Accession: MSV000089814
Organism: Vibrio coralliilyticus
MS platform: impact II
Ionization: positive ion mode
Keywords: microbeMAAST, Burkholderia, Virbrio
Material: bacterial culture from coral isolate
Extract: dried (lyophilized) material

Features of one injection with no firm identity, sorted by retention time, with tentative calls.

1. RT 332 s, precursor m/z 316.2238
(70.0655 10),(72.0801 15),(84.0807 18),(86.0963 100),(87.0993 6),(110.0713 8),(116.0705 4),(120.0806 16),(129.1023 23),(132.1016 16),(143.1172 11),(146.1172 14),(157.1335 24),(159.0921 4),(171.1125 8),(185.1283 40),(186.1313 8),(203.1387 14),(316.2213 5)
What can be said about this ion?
Tentatively Ala-Leu-Ile, CCC(C)C(NC(=O)C(CC(C)C)NC(=O)C(C)N)C(=O)O or a related isomer (C15H29N3O4, [M+H]+).
Assigned peaks: 70.0655: C4H8N+; 72.0801: C4H10N+; 84.0807: C5H10N+; 86.0963: C5H12N+; 110.0713: C5H8N3+; 116.0705: C5H10NO2+; 120.0806: C8H10N+ (C7H20N2O4 lost); 129.1023: C6H13N2O+ (C9H17NO3 lost); 132.1016: C6H14NO2+ (C9H16N2O2 lost); 143.1172: C7H15N2O+ (C8H15NO3 lost); 146.1172: C7H16NO2+ (C8H14N2O2 lost); 157.1335: C8H17N2O+ (C7H13NO3 lost); 159.0921: C10H11N2+ (C5H19NO4 lost); 171.1125: C8H15N2O2+ (C7H15NO2 lost); 185.1283: C9H17N2O2+ (C6H13NO2 lost); 203.1387: C9H19N2O3+ (C6H11NO lost); 316.2213: C15H30N3O4+ (precursor)

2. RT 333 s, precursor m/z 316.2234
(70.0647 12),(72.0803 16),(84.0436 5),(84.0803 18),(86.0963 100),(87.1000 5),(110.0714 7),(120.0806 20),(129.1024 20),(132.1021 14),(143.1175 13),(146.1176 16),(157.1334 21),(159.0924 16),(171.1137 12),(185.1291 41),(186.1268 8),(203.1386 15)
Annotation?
C15H30N3O4+; most likely C15H29N3O4 as [M+H]+. No structure assigned. A better scan would help confirm this.
Assigned peaks: 70.0647: C4H8N+; 72.0803: C4H10N+; 84.0436: C4H6NO+; 84.0803: C5H10N+; 86.0963: C5H12N+; 110.0714: C5H8N3+; 120.0806: C8H10N+ (C7H20N2O4 lost); 129.1024: C6H13N2O+ (C9H17NO3 lost); 132.1021: C6H14NO2+ (C9H16N2O2 lost); 143.1175: C7H15N2O+ (C8H15NO3 lost); 146.1176: C7H16NO2+ (C8H14N2O2 lost); 157.1334: C8H17N2O+ (C7H13NO3 lost); 159.0924: C10H11N2+ (C5H19NO4 lost); 185.1291: C9H17N2O2+ (C6H13NO2 lost); 186.1268: C13H16N+ (C2H14N2O4 lost); 203.1386: C9H19N2O3+ (C6H11NO lost)

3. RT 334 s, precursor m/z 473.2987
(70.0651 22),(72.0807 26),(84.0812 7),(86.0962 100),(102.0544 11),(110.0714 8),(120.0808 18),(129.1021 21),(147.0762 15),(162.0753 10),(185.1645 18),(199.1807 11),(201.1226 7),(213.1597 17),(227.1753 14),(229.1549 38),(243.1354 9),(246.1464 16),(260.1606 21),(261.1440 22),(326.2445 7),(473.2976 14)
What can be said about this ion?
C22H41N4O7+; most likely C22H40N4O7 as [M+H]+. No structure assigned. A better scan would help confirm this.
Assigned peaks: 70.0651: C4H8N+; 72.0807: C4H10N+; 84.0812: C5H10N+; 86.0962: C5H12N+; 102.0544: C4H8NO2+; 110.0714: C5H8N3+; 120.0808: C8H10N+; 129.1021: C6H13N2O+; 147.0762: C5H11N2O3+; 162.0753: C6H12NO4+; 185.1645: C10H21N2O+; 199.1807: C11H23N2O+; 201.1226: C9H17N2O3+; 213.1597: C11H21N2O2+; 227.1753: C12H23N2O2+; 229.1549: C11H21N2O3+; 260.1606: C11H22N3O4+; 261.1440: C11H21N2O5+; 326.2445: C17H32N3O3+ (C5H9NO4 lost); 473.2976: C22H41N4O7+ (precursor)

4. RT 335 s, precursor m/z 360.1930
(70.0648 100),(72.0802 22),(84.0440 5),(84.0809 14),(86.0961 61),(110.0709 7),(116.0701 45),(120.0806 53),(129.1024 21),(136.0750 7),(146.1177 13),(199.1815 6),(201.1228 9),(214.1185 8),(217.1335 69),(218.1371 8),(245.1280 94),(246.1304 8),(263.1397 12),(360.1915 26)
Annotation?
C19H26N3O4+; most likely C19H25N3O4 as [M+H]+. No structure assigned.
Assigned peaks: 70.0648: C4H8N+; 72.0802: C4H10N+; 84.0440: C4H6NO+; 84.0809: C5H10N+; 86.0961: C5H12N+; 110.0709: C5H8N3+; 116.0701: C5H10NO2+; 120.0806: C8H10N+; 129.1024: C6H13N2O+; 136.0750: C8H10NO+; 146.1177: C7H16NO2+; 201.1228: C9H17N2O3+ (C10H9NO lost); 214.1185: C9H16N3O3+ (C10H10O lost); 217.1335: C13H17N2O+ (C6H9NO3 lost); 245.1280: C14H17N2O2+ (C5H9NO2 lost); 263.1397: C14H19N2O3+ (C5H7NO lost); 360.1915: C19H26N3O4+ (precursor)
Possible structures for C19H25N3O4 [M+H]+ (probability): Pro-Phe-Pro, O=C(NC(Cc1ccccc1)C(=O)N1CCCC1C(=O)O)C1CCCN1 (49%); Phe-Pro-Pro, NC(Cc1ccccc1)C(=O)N1CCCC1C(=O)N1CCCC1C(=O)O (6%); other (45%)

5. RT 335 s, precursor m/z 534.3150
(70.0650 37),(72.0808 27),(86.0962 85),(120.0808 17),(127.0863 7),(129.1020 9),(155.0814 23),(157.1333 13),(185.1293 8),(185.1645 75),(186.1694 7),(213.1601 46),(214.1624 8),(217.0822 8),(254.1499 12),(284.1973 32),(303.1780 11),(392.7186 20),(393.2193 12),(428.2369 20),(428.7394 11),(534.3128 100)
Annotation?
By mass alone: 157.1333 C8H17N2O+, 155.0814 C7H11N2O2+, 129.1020 C6H13N2O+, 120.0808 C8H10N+, 86.0962 C5H12N+, 72.0808 C4H10N+, 70.0650 C4H8N+. Candidate ion formulas, none certain: C23H44N5O9+ (81% of fragment height). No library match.

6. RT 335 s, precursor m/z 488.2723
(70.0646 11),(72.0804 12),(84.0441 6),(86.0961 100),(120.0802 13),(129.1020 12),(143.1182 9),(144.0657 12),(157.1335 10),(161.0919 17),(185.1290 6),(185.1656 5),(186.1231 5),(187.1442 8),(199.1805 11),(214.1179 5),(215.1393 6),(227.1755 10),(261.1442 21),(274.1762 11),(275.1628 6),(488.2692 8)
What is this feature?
By mass alone: 161.0919 C6H13N2O3+, 157.1335 C8H17N2O+, 144.0657 C6H10NO3+, 143.1182 C7H15N2O+, 120.0802 C8H10N+, 86.0961 C5H12N+, 84.0441 C4H6NO+, 72.0804 C4H10N+, 70.0646 C4H8N+. Candidate ion formulas, none certain: C21H38N5O8+ (100% of fragment height). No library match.

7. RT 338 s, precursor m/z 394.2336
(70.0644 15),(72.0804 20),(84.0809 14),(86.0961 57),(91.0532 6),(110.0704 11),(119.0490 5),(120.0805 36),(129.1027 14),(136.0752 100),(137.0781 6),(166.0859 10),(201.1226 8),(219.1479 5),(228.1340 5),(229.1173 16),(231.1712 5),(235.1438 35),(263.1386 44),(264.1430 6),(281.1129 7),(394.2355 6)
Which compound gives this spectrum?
C20H32N3O5+; most likely C20H31N3O5 as [M+H]+. No structure assigned.
Assigned peaks: 70.0644: C4H8N+; 72.0804: C4H10N+; 84.0809: C5H10N+; 86.0961: C5H12N+; 91.0532: C7H7+; 110.0704: C5H8N3+; 119.0490: C8H7O+; 120.0805: C8H10N+; 129.1027: C6H13N2O+; 136.0752: C8H10NO+; 166.0859: C9H12NO2+; 201.1226: C9H17N2O3+ (C11H15NO2 lost); 219.1479: C13H19N2O+ (C7H13NO4 lost); 228.1340: C10H18N3O3+ (C10H14O2 lost); 229.1173: C10H17N2O4+ (C10H15NO lost); 231.1712: C11H23N2O3+ (C9H9NO2 lost); 235.1438: C13H19N2O2+ (C7H13NO3 lost); 263.1386: C14H19N2O3+ (C6H13NO2 lost); 281.1129: C13H17N2O5+ (C7H15N lost); 394.2355: C20H32N3O5+ (precursor)
Possible structures for C20H31N3O5 [M+H]+ (probability): Tyr-Val-Leu, CC(C)CC(NC(=O)C(NC(=O)C(N)Cc1ccc(O)cc1)C(C)C)C(=O)O (7%); Val-Tyr-Ile, CCC(C)C(NC(=O)C(Cc1ccc(O)cc1)NC(=O)C(N)C(C)C)C(=O)O (3%); other (90%)

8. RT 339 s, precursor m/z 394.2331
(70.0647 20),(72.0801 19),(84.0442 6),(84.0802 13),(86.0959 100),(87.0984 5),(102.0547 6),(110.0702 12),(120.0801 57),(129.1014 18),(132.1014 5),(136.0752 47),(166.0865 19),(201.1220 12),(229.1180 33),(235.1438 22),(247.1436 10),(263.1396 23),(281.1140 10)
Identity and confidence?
C20H32N3O5+; most likely C20H31N3O5 as [M+H]+. No structure assigned. A better scan would help confirm this.
Assigned peaks: 70.0647: C4H8N+; 72.0801: C4H10N+; 84.0442: C4H6NO+; 84.0802: C5H10N+; 86.0959: C5H12N+; 102.0547: C4H8NO2+; 120.0801: C8H10N+; 129.1014: C6H13N2O+; 132.1014: C6H14NO2+; 136.0752: C8H10NO+; 166.0865: C9H12NO2+; 229.1180: C10H17N2O4+ (C10H15NO lost); 235.1438: C13H19N2O2+ (C7H13NO3 lost); 247.1436: C14H19N2O2+ (C6H13NO3 lost); 263.1396: C14H19N2O3+ (C6H13NO2 lost); 281.1140: C13H17N2O5+ (C7H15N lost)

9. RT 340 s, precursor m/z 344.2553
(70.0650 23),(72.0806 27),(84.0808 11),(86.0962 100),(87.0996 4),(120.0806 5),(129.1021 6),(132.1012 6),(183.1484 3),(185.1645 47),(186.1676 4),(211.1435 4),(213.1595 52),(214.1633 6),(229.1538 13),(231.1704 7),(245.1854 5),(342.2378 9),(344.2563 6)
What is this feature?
Tentatively Val-Leu-Ile, CCC(C)C(NC(=O)C(CC(C)C)NC(=O)C(N)C(C)C)C(=O)O or a related isomer (C17H33N3O4, [M+H]+). Likely class: Polypeptides.
Assigned peaks: 70.0650: C4H8N+; 72.0806: C4H10N+; 84.0808: C5H10N+; 86.0962: C5H12N+; 120.0806: C8H10N+; 129.1021: C6H13N2O+; 132.1012: C6H14NO2+; 185.1645: C10H21N2O+ (C7H13NO3 lost); 211.1435: C11H19N2O2+ (C6H15NO2 lost); 213.1595: C11H21N2O2+ (C6H13NO2 lost); 229.1538: C11H21N2O3+ (C6H13NO lost); 231.1704: C11H23N2O3+ (C6H11NO lost); 245.1854: C12H25N2O3+ (C5H9NO lost); 344.2563: C17H34N3O4+ (precursor)
Possible structures for C17H33N3O4 [M+H]+ (probability): Val-Ile-Ile, CCC(C)C(NC(=O)C(NC(=O)C(N)C(C)C)C(C)CC)C(=O)O (6%); Val-Ile-Leu, CCC(C)C(NC(=O)C(N)C(C)C)C(=O)NC(CC(C)C)C(=O)O (4%); Val-Leu-Ile, CCC(C)C(NC(=O)C(CC(C)C)NC(=O)C(N)C(C)C)C(=O)O (3%); other (87%)

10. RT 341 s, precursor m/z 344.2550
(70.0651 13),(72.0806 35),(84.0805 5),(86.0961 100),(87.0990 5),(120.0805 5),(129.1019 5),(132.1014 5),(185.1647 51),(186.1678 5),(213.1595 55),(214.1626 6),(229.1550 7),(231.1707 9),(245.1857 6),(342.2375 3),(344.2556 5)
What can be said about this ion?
Tentatively Val-Leu-Ile, CCC(C)C(NC(=O)C(CC(C)C)NC(=O)C(N)C(C)C)C(=O)O or a related isomer (C17H33N3O4, [M+H]+). Likely class: Polypeptides.
Assigned peaks: 70.0651: C4H8N+; 72.0806: C4H10N+; 84.0805: C5H10N+; 86.0961: C5H12N+; 120.0805: C8H10N+; 129.1019: C6H13N2O+; 132.1014: C6H14NO2+; 185.1647: C10H21N2O+ (C7H13NO3 lost); 213.1595: C11H21N2O2+ (C6H13NO2 lost); 229.1550: C11H21N2O3+ (C6H13NO lost); 231.1707: C11H23N2O3+ (C6H11NO lost); 245.1857: C12H25N2O3+ (C5H9NO lost); 344.2556: C17H34N3O4+ (precursor)
Possible structures for C17H33N3O4 [M+H]+ (probability): Val-Ile-Ile, CCC(C)C(NC(=O)C(NC(=O)C(N)C(C)C)C(C)CC)C(=O)O (6%); Val-Ile-Leu, CCC(C)C(NC(=O)C(N)C(C)C)C(=O)NC(CC(C)C)C(=O)O (4%); Val-Leu-Ile, CCC(C)C(NC(=O)C(CC(C)C)NC(=O)C(N)C(C)C)C(=O)O (3%); other (87%)

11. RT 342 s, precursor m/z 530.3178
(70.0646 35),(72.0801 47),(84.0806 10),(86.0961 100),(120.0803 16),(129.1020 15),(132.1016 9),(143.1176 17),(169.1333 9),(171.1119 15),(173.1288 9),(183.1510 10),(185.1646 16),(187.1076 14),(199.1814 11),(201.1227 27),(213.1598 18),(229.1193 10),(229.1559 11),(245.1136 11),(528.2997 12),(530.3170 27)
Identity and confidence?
By mass alone: 169.1333 C9H17N2O+, 129.1020 C6H13N2O+, 120.0803 C8H10N+, 86.0961 C5H12N+, 84.0806 C5H10N+, 72.0801 C4H10N+, 70.0646 C4H8N+. No confident formula. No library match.

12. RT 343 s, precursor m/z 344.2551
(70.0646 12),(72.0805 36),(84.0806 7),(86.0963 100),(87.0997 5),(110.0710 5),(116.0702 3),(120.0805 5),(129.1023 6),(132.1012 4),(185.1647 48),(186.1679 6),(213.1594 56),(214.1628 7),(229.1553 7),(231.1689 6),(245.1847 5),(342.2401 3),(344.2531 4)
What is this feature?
Tentatively Val-Leu-Ile, CCC(C)C(NC(=O)C(CC(C)C)NC(=O)C(N)C(C)C)C(=O)O or a related isomer (C17H33N3O4, [M+H]+). Likely class: Polypeptides.
Assigned peaks: 70.0646: C4H8N+; 72.0805: C4H10N+; 84.0806: C5H10N+; 86.0963: C5H12N+; 110.0710: C5H8N3+; 120.0805: C8H10N+; 129.1023: C6H13N2O+; 185.1647: C10H21N2O+ (C7H13NO3 lost); 213.1594: C11H21N2O2+ (C6H13NO2 lost); 229.1553: C11H21N2O3+ (C6H13NO lost); 245.1847: C12H25N2O3+ (C5H9NO lost); 344.2531: C17H34N3O4+ (precursor)
Possible structures for C17H33N3O4 [M+H]+ (probability): Val-Ile-Ile, CCC(C)C(NC(=O)C(NC(=O)C(N)C(C)C)C(C)CC)C(=O)O (6%); Val-Ile-Leu, CCC(C)C(NC(=O)C(N)C(C)C)C(=O)NC(CC(C)C)C(=O)O (4%); Val-Leu-Ile, CCC(C)C(NC(=O)C(CC(C)C)NC(=O)C(N)C(C)C)C(=O)O (3%); other (87%)

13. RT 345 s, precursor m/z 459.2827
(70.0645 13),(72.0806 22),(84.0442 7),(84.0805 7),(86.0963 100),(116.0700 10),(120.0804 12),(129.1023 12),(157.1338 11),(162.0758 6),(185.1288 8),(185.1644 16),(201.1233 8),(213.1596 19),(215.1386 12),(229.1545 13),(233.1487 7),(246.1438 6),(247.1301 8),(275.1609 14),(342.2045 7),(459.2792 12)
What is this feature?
Best ion formula, uncertain: C21H39N4O7+.
Assigned peaks: 70.0645: C4H8N+; 72.0806: C4H10N+; 84.0442: C4H6NO+; 84.0805: C5H10N+; 86.0963: C5H12N+; 116.0700: C5H10NO2+; 120.0804: C8H10N+; 129.1023: C6H13N2O+; 157.1338: C8H17N2O+; 162.0758: C6H12NO4+; 185.1288: C9H17N2O2+; 185.1644: C10H21N2O+; 201.1233: C9H17N2O3+; 213.1596: C11H21N2O2+; 215.1386: C10H19N2O3+; 229.1545: C11H21N2O3+; 233.1487: C10H21N2O4+; 246.1438: C10H20N3O4+; 275.1609: C12H23N2O5+ (C9H16N2O2 lost); 459.2792: C21H39N4O7+ (precursor)

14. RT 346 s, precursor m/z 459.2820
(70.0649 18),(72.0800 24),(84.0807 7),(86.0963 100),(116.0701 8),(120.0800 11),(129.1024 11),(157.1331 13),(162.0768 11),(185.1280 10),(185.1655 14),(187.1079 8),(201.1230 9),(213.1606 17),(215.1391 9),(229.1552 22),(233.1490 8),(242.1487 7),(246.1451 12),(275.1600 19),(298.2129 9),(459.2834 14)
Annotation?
By mass alone: 129.1024 C6H13N2O+, 120.0800 C8H10N+, 116.0701 C5H10NO2+, 86.0963 C5H12N+, 84.0807 C5H10N+, 72.0800 C4H10N+, 70.0649 C4H8N+. Candidate ion formulas, none certain: C21H39N4O7+ (96% of fragment height). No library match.

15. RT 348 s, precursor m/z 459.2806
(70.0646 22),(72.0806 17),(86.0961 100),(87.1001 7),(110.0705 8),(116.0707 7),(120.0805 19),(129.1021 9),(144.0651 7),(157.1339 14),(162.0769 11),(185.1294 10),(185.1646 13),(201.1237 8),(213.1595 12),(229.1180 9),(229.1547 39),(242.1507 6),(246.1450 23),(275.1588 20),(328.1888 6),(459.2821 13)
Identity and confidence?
By mass alone: 157.1339 C8H17N2O+, 144.0651 C6H10NO3+, 129.1021 C6H13N2O+, 120.0805 C8H10N+, 116.0707 C5H10NO2+, 110.0705 C5H8N3+, 86.0961 C5H12N+, 72.0806 C4H10N+, 70.0646 C4H8N+. No confident formula. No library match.
